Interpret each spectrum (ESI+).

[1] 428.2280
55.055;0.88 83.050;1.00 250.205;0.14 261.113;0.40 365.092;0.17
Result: Ion formula probably C21H34NO8+. Collision energy 27.5.
Assigned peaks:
- m/z 55.055 C4H7+
- m/z 83.050 C5H7O+

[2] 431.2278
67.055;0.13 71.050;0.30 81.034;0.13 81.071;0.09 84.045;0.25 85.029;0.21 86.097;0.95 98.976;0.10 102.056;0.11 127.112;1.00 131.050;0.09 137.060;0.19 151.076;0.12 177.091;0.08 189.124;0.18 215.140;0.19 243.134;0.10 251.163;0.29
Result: Small ions: 151.076 C9H11O2+, 127.112 C8H15O+, 102.056 C4H8NO2+, 86.097 C5H12N+, 85.029 C4H5O2+, 84.045 C4H6NO+, 81.071 C6H9+, 81.034 C5H5O+, 67.055 C5H7+. Collision energy 27.5.

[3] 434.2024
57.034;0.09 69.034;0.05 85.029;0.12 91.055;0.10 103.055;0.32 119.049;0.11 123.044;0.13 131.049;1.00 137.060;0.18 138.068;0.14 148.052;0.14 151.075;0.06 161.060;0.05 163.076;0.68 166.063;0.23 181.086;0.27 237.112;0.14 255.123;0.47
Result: [M+NH4]+ of C19H28O10; a weak lead is COc1cc(C=CCO)ccc1OC(CO)COC1OC(CO)C(O)C(O)C1O or something close to it. Collision energy 27.5.
Candidates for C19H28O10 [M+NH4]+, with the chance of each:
- COc1cc(C=CCO)ccc1OC(CO)COC1OC(CO)C(O)C(O)C1O, p=28%
- COc1cc(C=CCOC(CO)COC2OC(CO)C(O)C(O)C2O)ccc1O, p=13%
- none of these, p=59%
Assigned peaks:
- m/z 57.034 C3H5O+
- m/z 69.034 C4H5O+
- m/z 85.029 C4H5O2+
- m/z 91.055 C7H7+
- m/z 103.055 C8H7+
- m/z 119.049 C8H7O+
- m/z 123.044 C7H7O2+
- m/z 131.049 C9H7O+
- m/z 137.060 C8H9O2+
- m/z 138.068 C8H10O2+•
- m/z 148.052 C9H8O2+•
- m/z 151.075 C9H11O2+
- m/z 161.060 C10H9O2+
- m/z 163.076 C10H11O2+
- m/z 166.063 C9H10O3+•
- m/z 181.086 C10H13O3+
- m/z 237.112 C13H17O4+
- m/z 255.123 C13H19O5+

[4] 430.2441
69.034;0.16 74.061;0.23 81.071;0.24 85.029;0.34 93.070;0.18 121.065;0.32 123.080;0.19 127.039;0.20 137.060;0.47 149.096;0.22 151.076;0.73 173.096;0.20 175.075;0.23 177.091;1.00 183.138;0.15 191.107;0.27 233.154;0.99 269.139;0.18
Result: Ion formula probably C21H36NO8+. Collision energy 27.5.
Assigned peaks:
- m/z 69.034 C4H5O+
- m/z 74.061 C3H8NO+
- m/z 81.071 C6H9+
- m/z 85.029 C4H5O2+
- m/z 93.070 C7H9+
- m/z 121.065 C8H9O+
- m/z 123.080 C8H11O+
- m/z 127.039 C6H7O3+
- m/z 137.060 C8H9O2+
- m/z 149.096 C10H13O+
- m/z 151.076 C9H11O2+
- m/z 173.096 C12H13O+
- m/z 175.075 C11H11O2+
- m/z 177.091 C11H13O2+
- m/z 183.138 C11H19O2+
- m/z 191.107 C12H15O2+
- m/z 233.154 C15H21O2+
- m/z 269.139 C14H21O5+

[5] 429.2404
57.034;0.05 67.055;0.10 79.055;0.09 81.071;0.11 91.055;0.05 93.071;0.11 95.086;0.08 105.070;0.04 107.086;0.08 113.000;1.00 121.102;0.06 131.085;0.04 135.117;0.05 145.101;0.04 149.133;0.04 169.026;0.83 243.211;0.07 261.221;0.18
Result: Formula candidates: C22H38O6P+, score 0.68; C27H34NaO3+, score 0.09. The first would be C22H37O6P as [M+H]+. Under C22H38O6P+: main product ions: 261.221 C18H29O+, 243.211 C18H27+, 169.026 C4H10O5P+, 145.101 C11H13+, 135.117 C10H15+, 131.085 C10H11+, 121.102 C9H13+, 113.000 CH6O4P+, 107.086 C8H11+, 105.070 C8H9+, 95.086 C7H11+, 93.071 C7H9+, 91.055 C7H7+, 81.071 C6H9+, 79.055 C6H7+, 67.055 C5H7+, 57.034 C3H5O+. Collision energy 27.5.

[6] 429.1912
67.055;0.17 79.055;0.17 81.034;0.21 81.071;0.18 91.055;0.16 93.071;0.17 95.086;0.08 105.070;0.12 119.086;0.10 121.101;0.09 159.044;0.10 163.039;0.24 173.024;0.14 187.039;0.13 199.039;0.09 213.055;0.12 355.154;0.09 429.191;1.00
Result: Formula candidates: C24H29O7+, score 0.82. Under C24H29O7+: fragment formulas: 213.055 C13H9O3+, 199.039 C12H7O3+, 187.039 C11H7O3+, 163.039 C9H7O3+, 159.044 C10H7O2+, 121.101 C9H13+, 119.086 C9H11+, 105.070 C8H9+, 95.086 C7H11+, 93.071 C7H9+, 91.055 C7H7+, 81.071 C6H9+, 81.034 C5H5O+, 79.055 C6H7+, 67.055 C5H7+. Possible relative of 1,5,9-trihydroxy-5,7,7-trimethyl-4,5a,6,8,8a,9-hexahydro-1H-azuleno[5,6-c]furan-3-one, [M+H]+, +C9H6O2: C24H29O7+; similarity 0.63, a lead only. Collision energy 27.5.

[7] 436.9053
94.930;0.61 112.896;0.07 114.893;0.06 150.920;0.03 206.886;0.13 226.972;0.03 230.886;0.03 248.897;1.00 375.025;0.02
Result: Reads as inorganic or metal-containing ion. Collision energy 27.5.

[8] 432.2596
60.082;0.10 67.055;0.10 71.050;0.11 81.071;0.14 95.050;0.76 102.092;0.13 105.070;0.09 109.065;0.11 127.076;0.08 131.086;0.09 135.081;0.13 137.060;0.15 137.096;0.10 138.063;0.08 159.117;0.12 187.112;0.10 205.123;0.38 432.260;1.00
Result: Formula candidates: C21H38NO8+, score 0.77. Under C21H38NO8+: fragments: 205.123 C13H17O2+, 187.112 C13H15O+, 159.117 C12H15+, 137.096 C9H13O+, 137.060 C8H9O2+, 135.081 C9H11O+, 131.086 C10H11+, 127.076 C7H11O2+, 109.065 C7H9O+, 105.070 C8H9+, 95.050 C6H7O+, 81.071 C6H9+, 71.050 C4H7O+, 67.055 C5H7+. Collision energy 27.5.

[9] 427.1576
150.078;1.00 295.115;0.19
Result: Tentatively CC(O)C(NC(=O)N(C)c1ncnc2c1ncn2C1OC(CO)C(O)C1O)C(=O)O (C16H22N6O8, [M+H]+). Collision energy 27.5.
Candidates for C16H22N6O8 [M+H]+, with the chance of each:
- CC(O)C(NC(=O)N(C)c1ncnc2c1ncn2C1OC(CO)C(O)C1O)C(=O)O, p=51%
- none of these, p=49%
Assigned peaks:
- m/z 150.078 C6H8N5+
- m/z 295.115 C11H15N6O4+

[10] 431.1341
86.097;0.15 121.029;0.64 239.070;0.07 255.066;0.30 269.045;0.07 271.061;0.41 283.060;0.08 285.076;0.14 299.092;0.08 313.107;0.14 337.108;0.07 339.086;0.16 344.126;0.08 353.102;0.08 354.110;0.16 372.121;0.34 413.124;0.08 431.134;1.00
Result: Precursor loses H2O to 413.124, C5H8O4 to 299.092. Small ions: 86.097 C5H12N+. Collision energy 27.5.

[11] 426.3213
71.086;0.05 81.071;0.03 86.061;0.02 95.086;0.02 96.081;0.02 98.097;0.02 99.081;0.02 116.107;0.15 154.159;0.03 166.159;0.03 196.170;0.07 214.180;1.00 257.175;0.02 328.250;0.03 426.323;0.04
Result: Ion formula probably C24H44NO5+. Collision energy 27.5.
Assigned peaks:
- m/z 71.086 C5H11+
- m/z 116.107 C6H14NO+
- m/z 196.170 C12H22NO+
- m/z 214.180 C12H24NO2+
- m/z 426.323 C24H44NO5+ precursor

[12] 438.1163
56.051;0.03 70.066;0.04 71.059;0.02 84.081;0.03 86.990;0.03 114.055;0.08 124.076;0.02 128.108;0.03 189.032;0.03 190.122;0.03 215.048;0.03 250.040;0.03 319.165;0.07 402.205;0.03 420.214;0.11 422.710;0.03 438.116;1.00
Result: Small ions: 128.108 C7H14NO+, 124.076 C7H10NO+, 114.055 C5H8NO2+, 84.081 C5H10N+, 70.066 C4H8N+. Collision energy 27.5.

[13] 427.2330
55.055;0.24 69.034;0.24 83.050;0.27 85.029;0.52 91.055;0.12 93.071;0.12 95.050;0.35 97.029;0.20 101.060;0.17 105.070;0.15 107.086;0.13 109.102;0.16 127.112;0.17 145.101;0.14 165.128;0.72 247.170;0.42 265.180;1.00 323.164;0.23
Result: Ion C22H35O8+, likely [M+H]+ of C22H34O8; structure open. Collision energy 27.5.
Assigned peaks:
- m/z 55.055 C4H7+
- m/z 69.034 C4H5O+
- m/z 83.050 C5H7O+
- m/z 85.029 C4H5O2+
- m/z 91.055 C7H7+
- m/z 93.071 C7H9+
- m/z 95.050 C6H7O+
- m/z 97.029 C5H5O2+
- m/z 101.060 C5H9O2+
- m/z 105.070 C8H9+
- m/z 107.086 C8H11+
- m/z 109.102 C8H13+
- m/z 127.112 C8H15O+
- m/z 145.101 C11H13+
- m/z 165.128 C11H17O+
- m/z 247.170 C16H23O2+
- m/z 265.180 C16H25O3+

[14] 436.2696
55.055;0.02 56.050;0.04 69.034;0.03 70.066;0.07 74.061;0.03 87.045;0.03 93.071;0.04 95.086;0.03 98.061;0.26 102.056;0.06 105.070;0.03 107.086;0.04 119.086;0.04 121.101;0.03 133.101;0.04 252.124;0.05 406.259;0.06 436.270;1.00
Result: Ion C24H38NO6+, likely [M+H]+ of C24H37NO6; structure open. Collision energy 27.5.
Assigned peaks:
- m/z 55.055 C4H7+
- m/z 56.050 C3H6N+
- m/z 69.034 C4H5O+
- m/z 70.066 C4H8N+
- m/z 74.061 C3H8NO+
- m/z 87.045 C4H7O2+
- m/z 93.071 C7H9+
- m/z 95.086 C7H11+
- m/z 98.061 C5H8NO+
- m/z 102.056 C4H8NO2+
- m/z 105.070 C8H9+
- m/z 107.086 C8H11+
- m/z 119.086 C9H11+
- m/z 121.101 C9H13+
- m/z 133.101 C10H13+
- m/z 252.124 C13H18NO4+
- m/z 436.270 C24H38NO6+ precursor

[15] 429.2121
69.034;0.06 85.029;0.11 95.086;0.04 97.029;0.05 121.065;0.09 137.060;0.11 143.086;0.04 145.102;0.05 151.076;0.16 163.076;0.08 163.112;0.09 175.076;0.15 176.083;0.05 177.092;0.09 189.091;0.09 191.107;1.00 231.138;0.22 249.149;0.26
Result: Ion C21H33O9+, likely [M+H]+ of C21H32O9; structure open. Collision energy 27.5.
Assigned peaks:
- m/z 69.034 C4H5O+
- m/z 85.029 C4H5O2+
- m/z 95.086 C7H11+
- m/z 97.029 C5H5O2+
- m/z 121.065 C8H9O+
- m/z 137.060 C8H9O2+
- m/z 145.102 C11H13+
- m/z 151.076 C9H11O2+
- m/z 163.076 C10H11O2+
- m/z 163.112 C11H15O+
- m/z 175.076 C11H11O2+
- m/z 177.092 C11H13O2+
- m/z 189.091 C12H13O2+
- m/z 191.107 C12H15O2+
- m/z 231.138 C15H19O2+
- m/z 249.149 C15H21O3+

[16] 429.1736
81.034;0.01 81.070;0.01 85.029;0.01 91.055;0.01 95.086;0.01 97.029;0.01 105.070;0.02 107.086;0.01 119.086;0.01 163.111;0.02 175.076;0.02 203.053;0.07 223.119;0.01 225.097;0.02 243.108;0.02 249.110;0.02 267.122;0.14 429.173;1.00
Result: Ion formula probably C18H30NaO10+. Collision energy 27.5.
Assigned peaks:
- m/z 81.034 C5H5O+
- m/z 81.070 C6H9+
- m/z 85.029 C4H5O2+
- m/z 91.055 C7H7+
- m/z 95.086 C7H11+
- m/z 97.029 C5H5O2+
- m/z 105.070 C8H9+
- m/z 107.086 C8H11+
- m/z 119.086 C9H11+
- m/z 163.111 C11H15O+
- m/z 175.076 C11H11O2+
- m/z 203.053 C6H12NaO6+
- m/z 223.119 C9H19O6+
- m/z 225.097 C8H17O7+
- m/z 243.108 C8H19O8+
- m/z 249.110 C12H18NaO4+
- m/z 267.122 C12H20NaO5+
- m/z 429.173 C18H30NaO10+ precursor

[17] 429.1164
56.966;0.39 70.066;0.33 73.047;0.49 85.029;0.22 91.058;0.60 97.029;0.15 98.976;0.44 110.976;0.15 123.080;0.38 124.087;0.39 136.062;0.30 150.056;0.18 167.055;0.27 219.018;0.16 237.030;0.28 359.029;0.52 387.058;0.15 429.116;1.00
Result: Small ions: 136.062 C5H6N5+, 124.087 C6H10N3+, 97.029 C5H5O2+, 85.029 C4H5O2+. Collision energy 27.5.

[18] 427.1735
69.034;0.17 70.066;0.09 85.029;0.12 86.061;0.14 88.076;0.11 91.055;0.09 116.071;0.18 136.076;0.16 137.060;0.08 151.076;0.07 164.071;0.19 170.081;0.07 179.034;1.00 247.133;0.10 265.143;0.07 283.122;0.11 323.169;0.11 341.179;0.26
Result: Small ions: 136.076 C8H10NO+, 116.071 C5H10NO2+, 91.055 C7H7+, 88.076 C4H10NO+, 86.061 C4H8NO+, 85.029 C4H5O2+, 69.034 C4H5O+. Collision energy 27.5.

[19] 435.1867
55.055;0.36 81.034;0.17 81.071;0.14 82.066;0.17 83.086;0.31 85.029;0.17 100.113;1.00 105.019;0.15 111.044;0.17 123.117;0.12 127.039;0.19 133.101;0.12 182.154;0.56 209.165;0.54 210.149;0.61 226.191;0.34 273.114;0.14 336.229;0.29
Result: Small ions: 133.101 C10H13+, 127.039 C6H7O3+, 123.117 C9H15+, 111.044 C6H7O2+, 105.019 C3H5O4+, 100.113 C6H14N+, 85.029 C4H5O2+, 83.086 C6H11+, 82.066 C5H8N+, 81.071 C6H9+, 81.034 C5H5O+. Collision energy 27.5.

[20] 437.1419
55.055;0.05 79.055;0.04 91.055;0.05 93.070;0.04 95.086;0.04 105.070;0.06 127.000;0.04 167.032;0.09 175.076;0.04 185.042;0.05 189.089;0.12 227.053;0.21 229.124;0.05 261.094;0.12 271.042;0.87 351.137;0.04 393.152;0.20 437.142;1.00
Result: [M+Na]+ of C19H26O10; a weak lead is Cc1cc(OC2OC(COC(=O)CC(=O)O)C(O)C(O)C2O)c(C(C)C)cc1O or something close to it. Collision energy 27.5.
Candidates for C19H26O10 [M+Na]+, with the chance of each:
- Cc1cc(OC2OC(COC(=O)CC(=O)O)C(O)C(O)C2O)c(C(C)C)cc1O, p=8%
- CC(C)c1ccc(CO)c(OC2OC(COC(=O)CC(=O)O)C(O)C(O)C2O)c1, p=4%
- none of these, p=88%
Assigned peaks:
- m/z 55.055 C4H7+
- m/z 79.055 C6H7+
- m/z 91.055 C7H7+
- m/z 93.070 C7H9+
- m/z 95.086 C7H11+
- m/z 105.070 C8H9+
- m/z 127.000 C3H4NaO4+
- m/z 167.032 C6H8NaO4+
- m/z 175.076 C11H11O2+
- m/z 185.042 C6H10NaO5+
- m/z 189.089 C10H14NaO2+
- m/z 227.053 C8H12NaO6+
- m/z 229.124 C15H17O2+
- m/z 271.042 C9H12NaO8+
- m/z 393.152 C18H26NaO8+ (CO2 lost)
- m/z 437.142 C19H26NaO10+ precursor

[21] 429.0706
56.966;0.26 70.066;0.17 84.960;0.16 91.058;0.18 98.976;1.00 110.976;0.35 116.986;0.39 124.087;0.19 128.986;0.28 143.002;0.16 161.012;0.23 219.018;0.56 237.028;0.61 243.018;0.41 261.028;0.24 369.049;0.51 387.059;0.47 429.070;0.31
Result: Reads as calcium adduct ion (CaC16H21O11+). Collision energy 27.5.

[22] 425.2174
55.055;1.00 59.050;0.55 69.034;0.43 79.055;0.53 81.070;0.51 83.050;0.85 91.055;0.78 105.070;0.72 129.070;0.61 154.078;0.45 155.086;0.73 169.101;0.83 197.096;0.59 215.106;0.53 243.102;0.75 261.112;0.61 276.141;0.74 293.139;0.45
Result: Ion C22H33O8+, likely [M+H]+ of C22H32O8; structure open. Collision energy 27.5.
Assigned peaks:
- m/z 55.055 C4H7+
- m/z 59.050 C3H7O+
- m/z 69.034 C4H5O+
- m/z 79.055 C6H7+
- m/z 81.070 C6H9+
- m/z 83.050 C5H7O+
- m/z 91.055 C7H7+
- m/z 105.070 C8H9+
- m/z 129.070 C10H9+
- m/z 154.078 C12H10+•
- m/z 155.086 C12H11+
- m/z 169.101 C13H13+
- m/z 197.096 C14H13O+
- m/z 215.106 C14H15O2+
- m/z 293.139 C16H21O5+

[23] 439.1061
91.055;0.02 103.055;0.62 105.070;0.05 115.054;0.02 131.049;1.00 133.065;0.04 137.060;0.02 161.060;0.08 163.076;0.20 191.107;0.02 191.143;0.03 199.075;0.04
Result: Formula candidates: C20H23O9S+, score 0.63; C14H24NaO14+, score 0.31. The first would be C20H22O9S as [M+H]+. Under C20H23O9S+: peaks explained: 199.075 C13H11O2+, 163.076 C10H11O2+, 161.060 C10H9O2+, 131.049 C9H7O+, 105.070 C8H9+, 103.055 C8H7+. Collision energy 27.5.

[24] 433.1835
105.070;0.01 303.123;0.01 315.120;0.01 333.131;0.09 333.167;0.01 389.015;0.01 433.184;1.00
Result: Ion formula probably C21H30NaO8+. Collision energy 27.5.
Candidates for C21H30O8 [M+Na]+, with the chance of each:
- C=C1C(=O)OC2CC(CO)C3(O)CC(OC)C(C)(CC(OC(=O)C(C)=CC)C12)O3, p=27%
- C=C1C(=O)OC2CC(CO)C3(OC)CC(O)C(C)(CC(OC(=O)C(C)=CC)C12)O3, p=16%
- CC=C(C)C(=O)OC1CC(C)(O)C2=C(C3OC(=O)C(C)C13)C(C)(COC)OC2O, p=9%
- C=C1C(=O)OC2CC(CO)C3(OCC)CC(O)C(CC(OC(=O)C(C)=CC)C12)O3, p=9%
- none of these, p=39%
Assigned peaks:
- m/z 105.070 C8H9+
- m/z 303.123 C17H19O5+
- m/z 333.131 C16H22NaO6+
- m/z 333.167 C17H26NaO5+
- m/z 433.184 C21H30NaO8+ precursor

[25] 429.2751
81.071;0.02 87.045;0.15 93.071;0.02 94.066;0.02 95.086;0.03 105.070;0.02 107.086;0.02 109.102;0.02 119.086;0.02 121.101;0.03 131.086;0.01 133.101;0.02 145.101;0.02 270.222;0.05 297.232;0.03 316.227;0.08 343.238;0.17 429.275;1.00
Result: Ion formula probably C25H37N2O4+. Collision energy 27.5.
Assigned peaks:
- m/z 81.071 C6H9+
- m/z 87.045 C4H7O2+
- m/z 93.071 C7H9+
- m/z 94.066 C6H8N+
- m/z 95.086 C7H11+
- m/z 105.070 C8H9+
- m/z 107.086 C8H11+
- m/z 109.102 C8H13+
- m/z 119.086 C9H11+
- m/z 121.101 C9H13+
- m/z 131.086 C10H11+
- m/z 133.101 C10H13+
- m/z 145.101 C11H13+
- m/z 270.222 C19H28N+
- m/z 316.227 C20H30NO2+
- m/z 343.238 C21H31N2O2+ (C4H6O2 lost)
- m/z 429.275 C25H37N2O4+ precursor

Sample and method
Study organism: Helianthus annuus
Instrument: Q Exactive
Data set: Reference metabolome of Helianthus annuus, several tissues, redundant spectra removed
